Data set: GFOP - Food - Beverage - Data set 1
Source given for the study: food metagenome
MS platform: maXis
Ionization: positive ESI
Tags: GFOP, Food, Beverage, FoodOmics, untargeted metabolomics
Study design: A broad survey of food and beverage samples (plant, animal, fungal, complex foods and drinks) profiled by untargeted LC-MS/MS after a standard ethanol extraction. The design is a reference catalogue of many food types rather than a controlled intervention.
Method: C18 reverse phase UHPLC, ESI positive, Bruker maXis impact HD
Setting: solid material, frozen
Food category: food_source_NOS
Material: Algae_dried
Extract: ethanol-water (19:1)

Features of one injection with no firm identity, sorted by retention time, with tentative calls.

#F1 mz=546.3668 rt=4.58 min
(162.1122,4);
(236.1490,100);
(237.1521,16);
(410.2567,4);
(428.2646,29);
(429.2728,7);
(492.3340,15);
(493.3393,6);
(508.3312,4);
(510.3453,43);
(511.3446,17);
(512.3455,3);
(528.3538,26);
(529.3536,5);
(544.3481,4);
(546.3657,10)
Ion C28H52NO9+, likely [M+H]+ of C28H51NO9; structure open. Estimated probability 0.86.
Assigned peaks: 546.3657 = C28H52NO9+ precursor; 528.3538 = C28H50NO8+; 492.3340 = C28H46NO6+; 428.2646 = C22H38NO7+; 236.1490 = C10H22NO5+; 162.1122 = C7H16NO3+

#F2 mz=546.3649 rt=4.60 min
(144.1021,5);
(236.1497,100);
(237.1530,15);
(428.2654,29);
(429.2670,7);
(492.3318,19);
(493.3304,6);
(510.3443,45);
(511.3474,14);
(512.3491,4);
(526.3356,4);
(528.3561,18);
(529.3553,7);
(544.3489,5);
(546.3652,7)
Ion C28H52NO9+, likely [M+H]+ of C28H51NO9; structure open. Estimated probability 0.86.
Assigned peaks: 546.3652 = C28H52NO9+ precursor; 510.3443 = C28H48NO7+; 492.3318 = C28H46NO6+; 428.2654 = C22H38NO7+; 236.1497 = C10H22NO5+; 144.1021 = C7H14NO2+

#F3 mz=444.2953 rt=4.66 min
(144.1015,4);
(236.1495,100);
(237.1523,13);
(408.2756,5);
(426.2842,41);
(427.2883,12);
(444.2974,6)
Ion C23H42NO7+, likely [M+H]+ of C23H41NO7; structure open. Estimated probability 0.71.
Assigned peaks: 444.2974 = C23H42NO7+ precursor; 426.2842 = C23H40NO6+; 408.2756 = C23H38NO5+; 236.1495 = C10H22NO5+; 144.1015 = C7H14NO2+

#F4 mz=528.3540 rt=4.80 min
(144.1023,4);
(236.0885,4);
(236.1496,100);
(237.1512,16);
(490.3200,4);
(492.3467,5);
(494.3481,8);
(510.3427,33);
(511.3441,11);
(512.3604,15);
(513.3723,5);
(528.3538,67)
Ion C28H50NO8+, likely [M+H]+ of C28H49NO8; structure open. Estimated probability 0.81.
Assigned peaks: 528.3538 = C28H50NO8+ precursor; 510.3427 = C28H48NO7+; 236.1496 = C10H22NO5+

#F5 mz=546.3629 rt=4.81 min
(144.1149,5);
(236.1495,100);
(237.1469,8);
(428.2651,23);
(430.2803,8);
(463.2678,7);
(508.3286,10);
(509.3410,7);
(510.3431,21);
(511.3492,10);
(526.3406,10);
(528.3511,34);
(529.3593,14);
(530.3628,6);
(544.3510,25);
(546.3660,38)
Ion C28H52NO9+, likely [M+H]+ of C28H51NO9; structure open. Estimated probability 0.85.
Assigned peaks: 546.3660 = C28H52NO9+ precursor; 529.3593 = C28H51NO8+•; 528.3511 = C28H50NO8+; 510.3431 = C28H48NO7+; 430.2803 = C22H40NO7+; 428.2651 = C22H38NO7+; 237.1469 = C14H21O3+; 236.1495 = C10H22NO5+

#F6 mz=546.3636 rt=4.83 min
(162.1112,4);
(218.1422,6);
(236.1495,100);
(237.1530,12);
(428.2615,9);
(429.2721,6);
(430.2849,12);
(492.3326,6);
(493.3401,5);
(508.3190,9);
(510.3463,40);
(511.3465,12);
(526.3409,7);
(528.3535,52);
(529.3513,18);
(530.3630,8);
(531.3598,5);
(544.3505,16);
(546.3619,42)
Ion C28H52NO9+, likely [M+H]+ of C28H51NO9; structure open. Estimated probability 0.86.
Assigned peaks: 546.3619 = C28H52NO9+ precursor; 528.3535 = C28H50NO8+; 511.3465 = C28H49NO7+•; 492.3326 = C28H46NO6+; 428.2615 = C22H38NO7+; 236.1495 = C10H22NO5+

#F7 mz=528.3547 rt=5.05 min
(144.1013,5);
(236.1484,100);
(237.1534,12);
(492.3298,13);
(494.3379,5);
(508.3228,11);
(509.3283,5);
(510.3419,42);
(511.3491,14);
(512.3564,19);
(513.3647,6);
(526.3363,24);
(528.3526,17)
Ion C28H50NO8+, likely [M+H]+ of C28H49NO8; structure open. Estimated probability 0.82.
Assigned peaks: 528.3526 = C28H50NO8+ precursor; 511.3491 = C28H49NO7+•; 510.3419 = C28H48NO7+; 492.3298 = C28H46NO6+; 236.1484 = C10H22NO5+; 144.1013 = C7H14NO2+

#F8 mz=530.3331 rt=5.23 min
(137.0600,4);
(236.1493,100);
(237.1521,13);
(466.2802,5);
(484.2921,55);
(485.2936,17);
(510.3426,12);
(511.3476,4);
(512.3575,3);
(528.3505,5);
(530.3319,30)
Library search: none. Tentative formulas, best first: C27H48NO9+ 0.28. Losses from the precursor: C2H6O to 484.2921.
